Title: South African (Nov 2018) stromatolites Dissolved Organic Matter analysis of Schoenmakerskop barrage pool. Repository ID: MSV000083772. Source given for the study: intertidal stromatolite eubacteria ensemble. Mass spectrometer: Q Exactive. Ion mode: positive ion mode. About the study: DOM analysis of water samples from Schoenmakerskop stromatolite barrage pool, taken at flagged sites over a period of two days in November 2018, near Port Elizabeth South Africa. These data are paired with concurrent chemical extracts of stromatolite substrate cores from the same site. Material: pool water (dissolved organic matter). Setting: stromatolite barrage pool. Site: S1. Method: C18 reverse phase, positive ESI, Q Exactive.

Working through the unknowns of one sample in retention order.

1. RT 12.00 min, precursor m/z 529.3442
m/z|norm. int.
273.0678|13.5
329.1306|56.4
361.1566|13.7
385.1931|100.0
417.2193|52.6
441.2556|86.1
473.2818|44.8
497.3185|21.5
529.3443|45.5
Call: Mass differences fit CH4O to 497.3185, C4H8 to 473.2818. Tentative formulas, best first: C32H50O4P+ 0.43.

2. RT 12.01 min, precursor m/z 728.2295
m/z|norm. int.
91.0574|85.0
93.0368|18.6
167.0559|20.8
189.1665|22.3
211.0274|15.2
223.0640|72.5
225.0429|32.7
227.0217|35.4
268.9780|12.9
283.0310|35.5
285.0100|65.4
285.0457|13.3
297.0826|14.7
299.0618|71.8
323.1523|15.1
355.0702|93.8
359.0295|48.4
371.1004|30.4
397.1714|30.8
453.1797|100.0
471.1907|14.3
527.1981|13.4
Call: Reads as siloxane background ion.

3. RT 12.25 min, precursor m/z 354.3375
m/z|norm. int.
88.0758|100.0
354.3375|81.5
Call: Likely formula C22H43NO2 ([M+H]+, ion C22H44NO2+).
Peak formulas, by exact mass: m/z 88.0758 C4H10NO+; m/z 354.3375 precursor
Possible structures for C22H43NO2 [M+H]+ (probability): 0.27 1-morpholin-4-yloctadecan-1-one, CCCCCCCCCCCCCCCCCC(=O)N1CCOCC1; 0.73 none of these

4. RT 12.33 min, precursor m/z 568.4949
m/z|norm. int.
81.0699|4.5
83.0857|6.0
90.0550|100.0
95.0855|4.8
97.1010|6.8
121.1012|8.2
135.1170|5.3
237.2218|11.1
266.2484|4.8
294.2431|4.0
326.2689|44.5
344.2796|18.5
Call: Likely formula C34H65NO5 ([M+H]+, ion C34H66NO5+). Likely class: Carboxylic acids and derivatives.
Peak formulas, by exact mass: m/z 81.0699 C6H9+; m/z 83.0857 C6H11+; m/z 90.0550 C3H8NO2+; m/z 95.0855 C7H11+; m/z 97.1010 C7H13+; m/z 121.1012 C9H13+; m/z 135.1170 C10H15+; m/z 237.2218 C16H29O+; m/z 266.2484 C17H32NO+; m/z 294.2431 C18H32NO2+; m/z 326.2689 C19H36NO3+; m/z 344.2796 C19H38NO4+
Possible structures for C34H65NO5 [M+H]+ (probability): 0.08 COC(=O)CNC(=O)CC(CCCCCCCCCCC(C)C)OC(=O)CCCCCCCCCCCC(C)C (in silico); 0.07 CCCCCCCCCCCCCC(CC(=O)NCC(=O)OC)OC(=O)CCCCCCCCCCCC(C)C (in silico); 0.85 none of these

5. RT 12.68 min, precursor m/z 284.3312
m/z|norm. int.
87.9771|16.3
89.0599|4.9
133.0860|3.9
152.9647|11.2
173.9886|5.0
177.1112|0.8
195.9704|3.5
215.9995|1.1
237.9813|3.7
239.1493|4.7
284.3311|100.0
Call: Tentative composition C19H42N+. The call may need more than this one scan.

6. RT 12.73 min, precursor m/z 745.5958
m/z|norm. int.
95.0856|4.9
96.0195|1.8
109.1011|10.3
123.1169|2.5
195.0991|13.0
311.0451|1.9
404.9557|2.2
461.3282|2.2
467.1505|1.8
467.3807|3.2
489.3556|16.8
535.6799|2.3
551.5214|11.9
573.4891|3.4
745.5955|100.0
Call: Fragments with one fitting formula: 123.1169 C9H15+, 109.1011 C8H13+, 96.0195 C3H2N3O+, 95.0856 C7H11+.

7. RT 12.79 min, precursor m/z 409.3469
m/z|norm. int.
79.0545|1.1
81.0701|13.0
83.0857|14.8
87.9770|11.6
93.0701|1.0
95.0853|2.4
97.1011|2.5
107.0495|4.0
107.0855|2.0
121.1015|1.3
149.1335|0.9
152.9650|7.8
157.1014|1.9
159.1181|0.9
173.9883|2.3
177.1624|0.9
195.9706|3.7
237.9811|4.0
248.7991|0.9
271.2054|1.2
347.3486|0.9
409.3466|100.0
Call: Tentatively CCC(C=CC(C)C1CCC2C3C(=O)C=C4C=CCCC4(C)C3CCC12C)C(C)C or a related isomer (C29H44O, [M+H]+). Likely class: Steroids and steroid derivatives. A better scan would help confirm this.
Peak formulas, by exact mass: m/z 79.0545 C6H7+; m/z 81.0701 C6H9+; m/z 83.0857 C6H11+; m/z 93.0701 C7H9+; m/z 95.0853 C7H11+; m/z 97.1011 C7H13+; m/z 107.0495 C7H7O+; m/z 107.0855 C8H11+; m/z 121.1015 C9H13+; m/z 157.1014 C12H13+; m/z 271.2054 C19H27O+; m/z 409.3466 precursor
Possible structures for C29H44O [M+H]+ (probability): 0.38 CCC(C=CC(C)C1CCC2C3C(=O)C=C4C=CCCC4(C)C3CCC12C)C(C)C; 0.14 CCC(C=CC(C)C1CCC2C3CC(=O)C4=CC=CCC4(C)C3CCC12C)C(C)C; 0.48 none of these

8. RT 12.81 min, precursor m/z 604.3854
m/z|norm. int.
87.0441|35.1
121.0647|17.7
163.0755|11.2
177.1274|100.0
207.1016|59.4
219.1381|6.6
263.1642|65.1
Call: [M+NH4]+ of C34H50O8, probably Cc1cc(CCC(=O)OCCOCCOCCOC(=O)CCc2cc(C)c(O)c(C(C)(C)C)c2)cc(C(C)(C)C)c1O. Likely class: Benzene and substituted derivatives.
Peak formulas, by exact mass: m/z 87.0441 C4H7O2+; m/z 121.0647 C8H9O+; m/z 163.0755 C10H11O2+; m/z 177.1274 C12H17O+ (piece *Cc1cc(C)c(O)c(C(C)(C)C)c1); m/z 207.1016 C12H15O3+; m/z 219.1381 C14H19O2+ (piece *C(=O)CCc1cc(C)c(O)c(C(C)(C)C)c1); m/z 263.1642 C16H23O3+ (piece *CCOC(=O)CCc1cc(C)c(O)c(C(C)(C)C)c1)
Possible structures for C34H50O8 [M+NH4]+ (probability): 0.85 Cc1cc(CCC(=O)OCCOCCOCCOC(=O)CCc2cc(C)c(O)c(C(C)(C)C)c2)cc(C(C)(C)C)c1O; 0.15 none of these

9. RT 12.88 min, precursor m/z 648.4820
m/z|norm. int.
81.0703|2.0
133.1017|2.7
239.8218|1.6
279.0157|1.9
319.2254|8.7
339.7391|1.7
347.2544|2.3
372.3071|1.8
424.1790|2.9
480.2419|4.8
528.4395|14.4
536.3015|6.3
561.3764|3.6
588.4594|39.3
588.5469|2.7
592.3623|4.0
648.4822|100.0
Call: Mass differences fit C2H4O2 to 588.4594. Fragments with one fitting formula: 133.1017 C10H13+, 81.0703 C6H9+.

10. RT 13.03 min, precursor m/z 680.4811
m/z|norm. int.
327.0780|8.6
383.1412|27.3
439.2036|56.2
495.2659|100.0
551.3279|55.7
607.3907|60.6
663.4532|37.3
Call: [M+NH4]+ of C42H63O4P, probably Tris(2,4-di-tert-butylphenyl)phosphate, CC(C)(C)c1ccc(OP(=O)(Oc2ccc(C(C)(C)C)cc2C(C)(C)C)Oc2ccc(C(C)(C)C)cc2C(C)(C)C)c(C(C)(C)C)c1. Likely class: Organic phosphoric acids and derivatives.
Peak formulas, by exact mass: m/z 327.0780 C18H16O4P+; m/z 383.1412 C22H24O4P+; m/z 439.2036 C26H32O4P+; m/z 495.2659 C30H40O4P+; m/z 551.3279 C34H48O4P+; m/z 607.3907 C38H56O4P+; m/z 663.4532 C42H64O4P+
Possible structures for C42H63O4P [M+NH4]+ (probability): 0.84 Tris(2,4-di-tert-butylphenyl)phosphate, CC(C)(C)c1ccc(OP(=O)(Oc2ccc(C(C)(C)C)cc2C(C)(C)C)Oc2ccc(C(C)(C)C)cc2C(C)(C)C)c(C(C)(C)C)c1; 0.16 none of these

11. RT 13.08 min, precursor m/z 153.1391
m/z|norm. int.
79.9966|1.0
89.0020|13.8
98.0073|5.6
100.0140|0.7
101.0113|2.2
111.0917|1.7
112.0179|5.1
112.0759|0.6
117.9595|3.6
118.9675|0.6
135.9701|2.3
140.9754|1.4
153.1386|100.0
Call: Mass differences fit C3H6 to 111.0917. Fragments with one fitting formula: 111.0917 C6H11N2+.

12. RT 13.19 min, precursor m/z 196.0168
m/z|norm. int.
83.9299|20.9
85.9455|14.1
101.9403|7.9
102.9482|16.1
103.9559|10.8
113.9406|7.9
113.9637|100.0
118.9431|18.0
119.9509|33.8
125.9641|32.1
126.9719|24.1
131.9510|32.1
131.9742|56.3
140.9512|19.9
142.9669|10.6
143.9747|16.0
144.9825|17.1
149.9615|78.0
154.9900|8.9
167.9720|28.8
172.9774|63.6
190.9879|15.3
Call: Reads as inorganic or metal-containing ion.

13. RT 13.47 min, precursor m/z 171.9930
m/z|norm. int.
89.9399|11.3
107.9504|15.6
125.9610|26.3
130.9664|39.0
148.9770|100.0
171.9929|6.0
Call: Reads as inorganic or metal-containing ion.
